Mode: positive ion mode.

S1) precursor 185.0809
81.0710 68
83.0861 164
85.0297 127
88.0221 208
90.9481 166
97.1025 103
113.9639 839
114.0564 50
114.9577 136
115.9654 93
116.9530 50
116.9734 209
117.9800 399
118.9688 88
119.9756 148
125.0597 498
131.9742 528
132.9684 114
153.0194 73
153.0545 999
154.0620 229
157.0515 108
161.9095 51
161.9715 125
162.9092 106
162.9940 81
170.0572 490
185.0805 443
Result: C9H13O4+; most likely C9H12O4 as [M+H]+. No structure assigned. Some main peaks are unassigned, so the spectrum may be mixed. Eluted at 0.1 min.

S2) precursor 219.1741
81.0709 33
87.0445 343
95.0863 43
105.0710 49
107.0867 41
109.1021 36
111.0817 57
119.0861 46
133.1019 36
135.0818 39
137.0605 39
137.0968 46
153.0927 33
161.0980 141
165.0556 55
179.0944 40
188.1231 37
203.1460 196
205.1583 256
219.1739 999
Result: Tentative composition C15H23O+. Eluted at 0.2 min.

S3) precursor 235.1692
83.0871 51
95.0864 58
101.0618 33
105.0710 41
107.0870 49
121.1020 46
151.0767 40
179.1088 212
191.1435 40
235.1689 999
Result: Tentative composition C15H23O2+. Eluted at 0.2 min.

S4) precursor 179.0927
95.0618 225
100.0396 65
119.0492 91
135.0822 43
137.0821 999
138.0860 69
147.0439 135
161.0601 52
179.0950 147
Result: Tentative composition C8H11N4O+. (p = 0.80). Eluted at 0.1 min.
Assigned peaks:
- 137.0821 C6H9N4+ (loss of C2H2O)

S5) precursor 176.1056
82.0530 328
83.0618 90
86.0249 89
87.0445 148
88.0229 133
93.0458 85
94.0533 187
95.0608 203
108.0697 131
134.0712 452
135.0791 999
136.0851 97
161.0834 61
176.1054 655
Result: By mass alone: 134.0712 C7H8N3+. Eluted at 0.3 min.

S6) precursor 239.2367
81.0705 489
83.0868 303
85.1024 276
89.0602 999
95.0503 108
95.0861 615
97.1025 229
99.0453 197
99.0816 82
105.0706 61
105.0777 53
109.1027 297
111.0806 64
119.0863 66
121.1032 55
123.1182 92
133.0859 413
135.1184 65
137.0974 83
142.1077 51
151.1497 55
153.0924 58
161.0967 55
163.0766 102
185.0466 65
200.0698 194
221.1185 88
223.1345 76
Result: Tentative composition C16H31O+. This spectrum alone may not be enough to confirm it. Eluted at 0.3 min.

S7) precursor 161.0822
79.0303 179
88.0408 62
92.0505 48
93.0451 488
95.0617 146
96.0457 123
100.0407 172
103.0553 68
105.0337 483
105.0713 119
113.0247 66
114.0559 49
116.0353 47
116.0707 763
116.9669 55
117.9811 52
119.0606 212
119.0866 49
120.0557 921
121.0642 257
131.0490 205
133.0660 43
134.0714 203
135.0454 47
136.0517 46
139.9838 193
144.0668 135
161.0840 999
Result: Mass differences fit HCN to 134.0714. By mass alone: 134.0714 C7H8N3+, 120.0557 C6H6N3+, 119.0606 C7H7N2+, 93.0451 C5H5N2+. Eluted at 0.1 min.

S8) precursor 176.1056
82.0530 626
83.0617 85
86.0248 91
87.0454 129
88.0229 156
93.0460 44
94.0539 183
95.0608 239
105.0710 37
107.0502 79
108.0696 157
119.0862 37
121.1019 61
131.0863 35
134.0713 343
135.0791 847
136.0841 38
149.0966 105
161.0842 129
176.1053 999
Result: By mass alone: 149.0966 C10H13O+, 134.0713 C7H8N3+, 121.1019 C9H13+. Eluted at 0.2 min.

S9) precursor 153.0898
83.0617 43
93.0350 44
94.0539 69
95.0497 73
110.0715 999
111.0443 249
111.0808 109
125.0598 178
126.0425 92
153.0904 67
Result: C9H13O2+; most likely C9H12O2 as [M+H]+. No structure assigned. Eluted at 0.3 min.

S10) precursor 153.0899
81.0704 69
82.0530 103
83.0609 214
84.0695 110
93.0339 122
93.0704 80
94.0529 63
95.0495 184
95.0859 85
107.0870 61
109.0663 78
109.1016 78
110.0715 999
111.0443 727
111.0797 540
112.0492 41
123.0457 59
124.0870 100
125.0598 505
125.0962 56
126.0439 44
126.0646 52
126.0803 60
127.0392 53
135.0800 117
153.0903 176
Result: Mass differences fit H2O to 135.0800, C2H4 to 125.0598, C2H2O to 111.0797, C3H6 to 111.0443. By mass alone: 125.0962 C8H13O+, 125.0598 C7H9O2+, 124.0870 C6H10N3+, 111.0443 C6H7O2+, 109.1016 C8H13+, 95.0859 C7H11+, 95.0495 C6H7O+, 93.0704 C7H9+, 93.0339 C6H5O+, 83.0609 C4H7N2+, 81.0704 C6H9+. Eluted at 0.2 min.

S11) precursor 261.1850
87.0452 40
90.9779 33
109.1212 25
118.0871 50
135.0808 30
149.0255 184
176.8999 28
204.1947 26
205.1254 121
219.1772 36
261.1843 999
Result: Tentative composition C17H25O2+. This spectrum alone may not be enough to confirm it. Eluted at 0.1 min.

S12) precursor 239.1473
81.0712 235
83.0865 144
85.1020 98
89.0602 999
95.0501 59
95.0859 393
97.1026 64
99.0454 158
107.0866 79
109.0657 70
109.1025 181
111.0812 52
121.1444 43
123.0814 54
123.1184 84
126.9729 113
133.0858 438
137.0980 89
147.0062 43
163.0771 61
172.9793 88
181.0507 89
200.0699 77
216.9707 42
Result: [M+H]+ of C10H22O6, probably pentaethylene glycol, OCCOCCOCCOCCOCCO. (p = 0.74). Eluted at 0.1 min.
Ranked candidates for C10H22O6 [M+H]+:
- pentaethylene glycol, OCCOCCOCCOCCOCCO 0.74
- something else 0.26
Assigned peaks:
- 83.0865 C6H11+
- 85.1020 C6H13+
- 89.0602 C4H9O2+ (*CCOCCO)
- 95.0501 C6H7O+
- 95.0859 C7H11+
- 109.0657 C7H9O+
- 111.0812 C7H11O+
- 123.0814 C8H11O+

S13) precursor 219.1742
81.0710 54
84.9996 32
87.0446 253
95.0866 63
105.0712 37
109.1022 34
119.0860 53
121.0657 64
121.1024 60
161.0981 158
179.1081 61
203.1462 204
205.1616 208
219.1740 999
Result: Tentative composition C15H23O+. Eluted at 0.3 min.

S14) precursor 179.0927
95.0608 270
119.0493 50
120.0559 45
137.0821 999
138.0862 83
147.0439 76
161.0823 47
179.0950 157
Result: Tentative composition C8H11N4O+. (p = 0.80). Eluted at 0.3 min.
Assigned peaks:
- 95.0608 C5H7N2+ (loss of C3H4N2O)
- 120.0559 C6H6N3+ (loss of C2H5NO)
- 137.0821 C6H9N4+ (loss of C2H2O)
- 161.0823 C8H9N4+ (loss of H2O)

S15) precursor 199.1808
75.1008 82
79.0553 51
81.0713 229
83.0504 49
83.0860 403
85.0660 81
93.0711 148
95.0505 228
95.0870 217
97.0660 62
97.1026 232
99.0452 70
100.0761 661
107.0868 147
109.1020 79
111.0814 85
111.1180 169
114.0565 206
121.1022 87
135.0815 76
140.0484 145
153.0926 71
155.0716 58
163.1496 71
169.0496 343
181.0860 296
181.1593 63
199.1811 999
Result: Tentative composition C11H23N2O+. A better scan would help confirm this. Eluted at 0.3 min.

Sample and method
Source given for the study: environmental samples
Instrument: Q Exactive
Setting: roommates apartment
Material: surface swab
Extract: 50% ethanol swab
Study: MS Human Habitat Group 4
Tags: Room, floor, furniture, environment
Accession: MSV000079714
